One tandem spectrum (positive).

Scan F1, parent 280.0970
'101.0597': 115
'121.0282': 22
'124.0393': 25
'203.1065': 40
'217.0875': 16
'217.1219': 52
'227.1067': 17
'234.0914': 52 [C16H12NO+ (loss of CH2O2)]
'234.1539': 15
'236.1071': 110 [C16H14NO+ (loss of CO2)]
'244.1406': 17
'245.1173': 61
'248.1305': 17
'262.0862': 999 [C17H12NO2+ (loss of H2O)]
'262.1809': 24
'263.1278': 80
'263.1634': 29
'280.0979': 95 [C17H14NO3+ precursor]
Ion C17H14NO3+, likely [M+H]+ of C17H13NO3; structure open. (p = 0.84). RT 417 s.

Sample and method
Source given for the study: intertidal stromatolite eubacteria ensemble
Mass spectrometer: Q Exactive
Study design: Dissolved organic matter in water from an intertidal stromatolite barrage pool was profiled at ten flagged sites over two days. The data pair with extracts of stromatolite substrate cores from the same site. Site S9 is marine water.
Site: S5
Extract: methanol (100%)
Method: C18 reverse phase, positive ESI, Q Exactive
Material: pool water (dissolved organic matter)
Setting: stromatolite barrage pool
Dataset: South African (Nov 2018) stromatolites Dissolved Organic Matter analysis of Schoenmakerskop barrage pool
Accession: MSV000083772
